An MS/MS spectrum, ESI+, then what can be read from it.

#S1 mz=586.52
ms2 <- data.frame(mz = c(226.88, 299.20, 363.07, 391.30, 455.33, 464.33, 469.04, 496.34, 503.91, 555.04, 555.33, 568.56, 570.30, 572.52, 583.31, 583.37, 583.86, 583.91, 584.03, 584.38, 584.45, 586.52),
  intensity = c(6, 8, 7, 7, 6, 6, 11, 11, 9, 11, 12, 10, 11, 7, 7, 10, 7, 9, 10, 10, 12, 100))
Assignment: Composition C36H69NNaO3+; not identified further. This ion alone may not settle the call. RT 41.4 min.

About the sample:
Species: Mus musculus
MS platform: maXis
Study design: Mass spectrometry of mouse samples from a maternal immune stimulation model of autism. Samples cover feces, intestine, cecum, brain and serum, plus plant feed and control runs.
Material: brain
Title: Autism MIA mouse model 20140808
